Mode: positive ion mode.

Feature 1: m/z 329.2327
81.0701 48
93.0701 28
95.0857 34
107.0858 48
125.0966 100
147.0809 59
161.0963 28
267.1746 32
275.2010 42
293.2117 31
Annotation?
Mass differences fit 2 H2O to 293.2117, 3 H2O to 275.2010. Fragments with one fitting formula: 125.0966 C8H13O+, 107.0858 C8H11+, 95.0857 C7H11+, 93.0701 C7H9+, 81.0701 C6H9+. tR 180 s.

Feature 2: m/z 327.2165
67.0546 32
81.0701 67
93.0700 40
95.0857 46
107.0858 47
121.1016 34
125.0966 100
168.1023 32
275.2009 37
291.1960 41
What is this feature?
Mass differences fit 2 H2O to 291.1960. Fragments with one fitting formula: 125.0966 C8H13O+, 121.1016 C9H13+, 107.0858 C8H11+, 95.0857 C7H11+, 93.0700 C7H9+, 81.0701 C6H9+, 67.0546 C5H7+. tR 183 s.

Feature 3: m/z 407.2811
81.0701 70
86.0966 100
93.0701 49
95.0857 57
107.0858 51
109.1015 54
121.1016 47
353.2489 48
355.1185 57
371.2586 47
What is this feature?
Mass differences fit 3 H2O to 353.2489. Fragments with one fitting formula: 121.1016 C9H13+, 109.1015 C8H13+, 107.0858 C8H11+, 95.0857 C7H11+, 93.0701 C7H9+, 86.0966 C5H12N+, 81.0701 C6H9+. Formula candidates: C25H35N4O+ (score 0.16, explains 79%). tR 184 s.

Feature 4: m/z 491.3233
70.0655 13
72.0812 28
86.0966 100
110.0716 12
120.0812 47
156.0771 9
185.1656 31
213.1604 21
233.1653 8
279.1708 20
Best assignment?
Tentatively CC(C)CC(N)C(=O)NC(CC(C)C)C(=O)NC(C(=O)NC(Cc1ccccc1)C(=O)O)C(C)C or a related isomer (C26H42N4O5, [M+H]+). Class: Polypeptides. tR 184 s.
Peaks:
279.1708 = C15H23N2O3+
233.1653 = C14H21N2O+
213.1604 = C11H21N2O2+
185.1656 = C10H21N2O+
156.0771 = C6H10N3O2+
120.0812 = C8H10N+
110.0716 = C5H8N3+
86.0966 = C5H12N+
72.0812 = C4H10N+
70.0655 = C4H8N+

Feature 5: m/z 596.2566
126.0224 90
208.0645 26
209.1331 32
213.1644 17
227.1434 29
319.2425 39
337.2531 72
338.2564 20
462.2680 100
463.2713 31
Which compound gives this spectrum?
Composition C26H46NO10S2+; not identified further. Class: Steroids and steroid derivatives. tR 184 s.
Peaks:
337.2531 = C24H33O+
319.2425 = C24H31+
227.1434 = C16H19O+
213.1644 = C16H21+
209.1331 = C16H17+
208.0645 = C7H14NO4S+
126.0224 = C2H8NO3S+

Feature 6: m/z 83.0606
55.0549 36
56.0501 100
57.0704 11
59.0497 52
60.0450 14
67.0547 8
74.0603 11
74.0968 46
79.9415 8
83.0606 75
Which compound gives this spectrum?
Tentatively Fomepizole, Cc1cn[nH]c1 (C4H6N2, [M+H]+). tR 186 s.

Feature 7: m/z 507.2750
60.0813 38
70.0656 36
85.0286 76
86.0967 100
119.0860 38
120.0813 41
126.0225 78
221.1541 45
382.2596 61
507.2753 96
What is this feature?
Likely formula C23H42N2O8S ([M+H]+, ion C23H43N2O8S+). tR 186 s.
Structure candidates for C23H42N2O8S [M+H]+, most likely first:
C[N+](C)(C)CC(CC(=O)[O-])OC(=O)CCCCCCCC=CCCCC(=O)NCCS(=O)(=O)O (in silico) (0.11)
none of these (0.89)
Peaks:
507.2753 = precursor
382.2596 = C21H36NO5+
221.1541 = C14H21O2+
126.0225 = C2H8NO3S+
120.0813 = C8H10N+
119.0860 = C9H11+
86.0967 = C5H12N+
85.0286 = C4H5O2+
70.0656 = C4H8N+
60.0813 = C3H10N+

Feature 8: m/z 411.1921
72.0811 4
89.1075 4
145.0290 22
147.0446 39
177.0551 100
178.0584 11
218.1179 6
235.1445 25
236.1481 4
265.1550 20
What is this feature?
Likely COc1cc(C=CC(=O)NCCCCNC(=O)C=Cc2ccc(O)cc2)ccc1O (C23H26N2O5, [M+H]+). Class: Cinnamic acids and derivatives. tR 187 s.
Structure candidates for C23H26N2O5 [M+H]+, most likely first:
COc1cc(C=CC(=O)NCCCCNC(=O)C=Cc2ccc(O)cc2)ccc1O (0.72)
Coumaroyl feruloylputrescine, COc1cc(C=CC(=O)N(CCCCN)C(=O)C=Cc2ccc(O)cc2)ccc1O (0.04)
none of these (0.24)
Peaks:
265.1550 = C14H21N2O3+
235.1445 = C13H19N2O2+ (*NCCCCNC(=O)C=Cc1ccc(O)cc1)
218.1179 = C13H16NO2+ (*CCCCNC(=O)C=Cc1ccc(O)cc1)
177.0551 = C10H9O3+ feruloyl acylium
147.0446 = C9H7O2+ coumaroyl acylium
145.0290 = C9H5O2+
72.0811 = C4H10N+

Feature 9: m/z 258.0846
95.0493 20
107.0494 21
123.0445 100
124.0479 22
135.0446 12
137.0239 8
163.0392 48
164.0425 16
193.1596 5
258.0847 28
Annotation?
Fragments with one fitting formula: 123.0445 C7H7O2+, 107.0494 C7H7O+, 95.0493 C6H7O+. tR 188 s.

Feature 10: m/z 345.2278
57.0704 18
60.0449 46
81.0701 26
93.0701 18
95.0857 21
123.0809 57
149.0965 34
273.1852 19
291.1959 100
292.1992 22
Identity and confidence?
Mass differences fit 3 H2O to 291.1959. Fragments with one fitting formula: 123.0809 C8H11O+, 95.0857 C7H11+, 93.0701 C7H9+, 81.0701 C6H9+, 60.0449 C2H6NO+, 57.0704 C4H9+. tR 188 s.

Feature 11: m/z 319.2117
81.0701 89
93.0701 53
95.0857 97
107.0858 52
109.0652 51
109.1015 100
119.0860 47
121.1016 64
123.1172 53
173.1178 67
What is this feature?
Fragments with one fitting formula: 173.1178 C9H17O3+, 123.1172 C9H15+, 119.0860 C9H11+, 109.1015 C8H13+, 109.0652 C7H9O+, 107.0858 C8H11+, 95.0857 C7H11+, 93.0701 C7H9+, 81.0701 C6H9+. tR 189 s.

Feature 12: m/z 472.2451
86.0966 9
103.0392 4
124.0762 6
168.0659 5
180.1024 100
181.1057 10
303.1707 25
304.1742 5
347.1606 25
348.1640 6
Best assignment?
Best ion formula, uncertain: C25H34N3O6+. The call may need more than this one scan. tR 190 s.
Structure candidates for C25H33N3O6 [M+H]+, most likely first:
O=C(C=Cc1ccc(O)c(O)c1)NCCCCNCCCNC(=O)CCc1ccc(O)c(O)c1 (0.10)
NCCCCN(CCCNC(=O)CCc1ccc(O)c(O)c1)C(=O)C=Cc1ccc(O)c(O)c1 (in silico) (0.03)
none of these (0.87)
Peaks:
347.1606 = C18H23N2O5+
303.1707 = C17H23N2O3+
180.1024 = C10H14NO2+
168.0659 = C8H10NO3+
124.0762 = C7H10NO+
86.0966 = C5H12N+

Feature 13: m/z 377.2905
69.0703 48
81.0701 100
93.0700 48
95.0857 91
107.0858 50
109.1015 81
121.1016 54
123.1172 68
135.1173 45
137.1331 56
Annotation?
Fragments with one fitting formula: 137.1331 C10H17+, 135.1173 C10H15+, 123.1172 C9H15+, 121.1016 C9H13+, 109.1015 C8H13+, 107.0858 C8H11+, 95.0857 C7H11+, 93.0700 C7H9+, 81.0701 C6H9+, 69.0703 C5H9+. tR 192 s.

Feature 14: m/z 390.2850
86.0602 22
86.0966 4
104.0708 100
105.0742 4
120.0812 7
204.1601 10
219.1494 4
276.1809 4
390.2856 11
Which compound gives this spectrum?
Formula candidates: C20H40NO6+ (score 0.72, explains 88%). Assuming C20H40NO6+: fragments: 276.1809 C13H26NO5+, 204.1601 C10H22NO3+. tR 192 s.

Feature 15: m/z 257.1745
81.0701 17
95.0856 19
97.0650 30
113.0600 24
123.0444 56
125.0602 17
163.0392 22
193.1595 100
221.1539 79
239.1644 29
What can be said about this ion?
Mass differences fit H2O to 239.1644, 2 H2O to 221.1539, CH2O2 + H2O to 193.1595. Fragments with one fitting formula: 125.0602 C7H9O2+, 113.0600 C6H9O2+, 97.0650 C6H9O+, 95.0856 C7H11+, 81.0701 C6H9+. tR 192 s.

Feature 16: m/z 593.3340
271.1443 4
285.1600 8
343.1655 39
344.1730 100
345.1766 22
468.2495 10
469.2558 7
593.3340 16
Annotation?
Likely formula C33H44N4O6 ([M+H]+, ion C33H45N4O6+). Class: Tetrapyrroles and derivatives. tR 193 s.
Structure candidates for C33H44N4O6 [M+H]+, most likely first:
CCC1=C(C)C(Cc2[nH]c(C=C3N=C(CC4NC(=O)C(C)C4CC)C(C)=C3CCC(=O)O)c(CCC(=O)O)c2C)NC1=O (in silico) (0.16)
none of these (0.84)
Peaks:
593.3340 = precursor
468.2495 = C26H34N3O5+
344.1730 = C19H24N2O4+•
343.1655 = C19H23N2O4+
285.1600 = C17H21N2O2+

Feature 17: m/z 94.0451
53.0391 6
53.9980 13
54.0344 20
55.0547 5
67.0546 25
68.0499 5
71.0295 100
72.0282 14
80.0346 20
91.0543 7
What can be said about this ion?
Unassigned. tR 193 s.

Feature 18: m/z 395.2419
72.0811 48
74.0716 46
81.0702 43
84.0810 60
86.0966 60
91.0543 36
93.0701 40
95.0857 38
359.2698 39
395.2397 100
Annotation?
Fragments with one fitting formula: 95.0857 C7H11+, 93.0701 C7H9+, 91.0543 C7H7+, 86.0966 C5H12N+, 84.0810 C5H10N+, 81.0702 C6H9+, 74.0716 C2H8N3+, 72.0811 C4H10N+. Formula candidates: C18H31N6O4+ (score 0.34, explains 90%); C21H32N4NaO2+ (score 0.10, explains 90%). tR 194 s.

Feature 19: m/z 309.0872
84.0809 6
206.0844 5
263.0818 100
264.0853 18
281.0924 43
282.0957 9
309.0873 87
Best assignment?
Likely Flazin, O=C(O)c1cc2c([nH]c3ccccc32)c(-c2ccc(CO)o2)n1 (C17H12N2O4, [M+H]+). tR 194 s.
Structure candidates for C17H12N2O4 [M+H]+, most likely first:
Flazin, O=C(O)c1cc2c([nH]c3ccccc32)c(-c2ccc(CO)o2)n1 (0.74)
none of these (0.26)
Peaks:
309.0873 = precursor
281.0924 = C16H13N2O3+
263.0818 = C16H11N2O2+

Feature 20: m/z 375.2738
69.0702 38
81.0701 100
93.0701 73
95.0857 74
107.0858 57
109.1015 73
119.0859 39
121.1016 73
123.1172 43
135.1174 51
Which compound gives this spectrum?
Fragments with one fitting formula: 135.1174 C10H15+, 123.1172 C9H15+, 121.1016 C9H13+, 119.0859 C9H11+, 109.1015 C8H13+, 107.0858 C8H11+, 95.0857 C7H11+, 93.0701 C7H9+, 81.0701 C6H9+, 69.0702 C5H9+. tR 194 s.

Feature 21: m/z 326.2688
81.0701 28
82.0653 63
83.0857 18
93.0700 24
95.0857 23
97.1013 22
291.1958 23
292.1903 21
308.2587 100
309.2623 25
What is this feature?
A weak lead: SPB 19:3;O3, C19H35NO3, [M+H]+. tR 195 s.
Peaks:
308.2587 = C19H34NO2+
97.1013 = C7H13+
95.0857 = C7H11+
93.0700 = C7H9+
83.0857 = C6H11+
82.0653 = C5H8N+
81.0701 = C6H9+

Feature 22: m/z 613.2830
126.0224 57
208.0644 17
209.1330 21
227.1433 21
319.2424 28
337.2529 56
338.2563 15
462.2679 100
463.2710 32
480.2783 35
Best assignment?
Composition C26H49N2O10S2+; not identified further. Class: Steroids and steroid derivatives. tR 195 s.
Peaks:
227.1433 = C16H19O+
208.0644 = C7H14NO4S+
126.0224 = C2H8NO3S+

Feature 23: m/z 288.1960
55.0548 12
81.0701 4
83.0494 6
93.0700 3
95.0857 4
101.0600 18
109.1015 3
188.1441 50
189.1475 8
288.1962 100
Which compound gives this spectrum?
Best ion formula, uncertain: C18H26NO2+. tR 196 s.
Peaks:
288.1962 = precursor
188.1441 = C13H18N+
109.1015 = C8H13+
101.0600 = C5H9O2+
95.0857 = C7H11+
93.0700 = C7H9+
83.0494 = C5H7O+
81.0701 = C6H9+
55.0548 = C4H7+

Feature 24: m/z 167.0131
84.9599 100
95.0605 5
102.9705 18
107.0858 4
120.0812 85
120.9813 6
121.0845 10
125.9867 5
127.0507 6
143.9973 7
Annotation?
Reads as calcium adduct ion (CaC5H7N2O2+). A better scan would help confirm this. tR 197 s.

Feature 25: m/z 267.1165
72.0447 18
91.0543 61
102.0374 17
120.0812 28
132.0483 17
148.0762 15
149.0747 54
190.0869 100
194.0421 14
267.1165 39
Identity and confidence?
Likely 3-[(2-phenylacetyl)amino]-N-(2-sulfanylethyl)propanamide, O=C(CCNC(=O)Cc1ccccc1)NCCS (C13H18N2O2S, [M+H]+). tR 197 s.
Structure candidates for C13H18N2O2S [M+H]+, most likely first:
3-[(2-phenylacetyl)amino]-N-(2-sulfanylethyl)propanamide, O=C(CCNC(=O)Cc1ccccc1)NCCS (0.76)
none of these (0.24)
Peaks:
267.1165 = precursor
190.0869 = C11H12NO2+ (*C(=O)CCNC(=O)Cc1ccccc1)
149.0747 = C5H13N2OS+ (*NCCC(=O)NCCS)
148.0762 = C9H10NO+ (*CNC(=O)Cc1ccccc1)
132.0483 = C5H10NOS+ (*CCC(=O)NCCS)
120.0812 = C8H10N+
102.0374 = C4H8NS+
91.0543 = C7H7+ benzyl/tropylium
72.0447 = C3H6NO+

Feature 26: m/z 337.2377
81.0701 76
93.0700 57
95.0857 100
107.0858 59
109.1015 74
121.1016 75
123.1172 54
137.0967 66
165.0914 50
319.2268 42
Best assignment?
Mass differences fit H2O to 319.2268. Fragments with one fitting formula: 137.0967 C9H13O+, 123.1172 C9H15+, 121.1016 C9H13+, 109.1015 C8H13+, 107.0858 C8H11+, 95.0857 C7H11+, 93.0700 C7H9+, 81.0701 C6H9+. tR 198 s.

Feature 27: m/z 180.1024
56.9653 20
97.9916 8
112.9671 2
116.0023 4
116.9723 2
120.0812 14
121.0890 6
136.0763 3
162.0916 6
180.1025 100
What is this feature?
Composition C10H14NO2+; not identified further. tR 198 s.

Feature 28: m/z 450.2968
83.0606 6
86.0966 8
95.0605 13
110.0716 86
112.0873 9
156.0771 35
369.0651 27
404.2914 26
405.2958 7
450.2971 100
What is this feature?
Best ion formula, uncertain: C24H40N3O5+. tR 198 s.
Peaks:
450.2971 = precursor
404.2914 = C23H38N3O3+
156.0771 = C6H10N3O2+
112.0873 = C5H10N3+
110.0716 = C5H8N3+
95.0605 = C5H7N2+
86.0966 = C5H12N+
83.0606 = C4H7N2+

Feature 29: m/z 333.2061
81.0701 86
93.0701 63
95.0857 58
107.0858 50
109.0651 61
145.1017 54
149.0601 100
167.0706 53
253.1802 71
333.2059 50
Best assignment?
Fragments with one fitting formula: 145.1017 C11H13+, 109.0651 C7H9O+, 107.0858 C8H11+, 95.0857 C7H11+, 93.0701 C7H9+, 81.0701 C6H9+. tR 199 s.

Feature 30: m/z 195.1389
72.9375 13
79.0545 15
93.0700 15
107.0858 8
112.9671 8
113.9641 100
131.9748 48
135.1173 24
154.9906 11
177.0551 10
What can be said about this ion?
Likely formula C12H18O2 ([M+H]+, ion C12H19O2+). Much of the strong signal is not assigned to this ion. tR 199 s.

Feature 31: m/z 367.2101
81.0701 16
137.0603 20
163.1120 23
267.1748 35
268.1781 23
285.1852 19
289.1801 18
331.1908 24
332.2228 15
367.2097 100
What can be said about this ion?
Fragments with one fitting formula: 163.1120 C11H15O+, 137.0603 C8H9O2+, 81.0701 C6H9+. tR 199 s.

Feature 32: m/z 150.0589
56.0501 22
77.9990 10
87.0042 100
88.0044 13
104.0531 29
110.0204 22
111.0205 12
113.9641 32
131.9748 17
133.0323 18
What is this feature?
Composition C5H12NO2S+; not identified further. Much of the strong signal is not assigned to this ion. tR 199 s.

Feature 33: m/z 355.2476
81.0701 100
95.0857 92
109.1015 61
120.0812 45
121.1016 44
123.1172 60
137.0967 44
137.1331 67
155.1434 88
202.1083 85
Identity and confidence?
Fragments with one fitting formula: 155.1434 C10H19O+, 137.1331 C10H17+, 137.0967 C9H13O+, 123.1172 C9H15+, 121.1016 C9H13+, 120.0812 C8H10N+, 109.1015 C8H13+, 95.0857 C7H11+, 81.0701 C6H9+. tR 200 s.

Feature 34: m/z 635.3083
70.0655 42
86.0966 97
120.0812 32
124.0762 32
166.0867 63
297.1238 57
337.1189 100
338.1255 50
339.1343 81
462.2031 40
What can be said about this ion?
Likely formula C34H42N4O8 ([M+H]+, ion C34H43N4O8+). tR 202 s.
Structure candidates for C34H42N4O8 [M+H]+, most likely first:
CCC1=C(C)C(Cc2[nH]c(C3c4[nH]c(CC5NC(=O)C(C)=C5CCO)c(C)c4C(=O)C3C(=O)OC)c(CCC(=O)O)c2C)NC1=O (in silico) (0.12)
none of these (0.88)
Peaks:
462.2031 = C26H28N3O5+
339.1343 = C19H19N2O4+
338.1255 = C16H20NO7+
337.1189 = C19H17N2O4+
297.1238 = C17H17N2O3+
166.0867 = C9H12NO2+
124.0762 = C7H10NO+
120.0812 = C8H10N+
86.0966 = C5H12N+
70.0655 = C4H8N+

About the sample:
Organism: Mus musculus
Acquired on: Q-Exactive
Sample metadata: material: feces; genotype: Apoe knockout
Data set: ApoEKO IHC mousegut
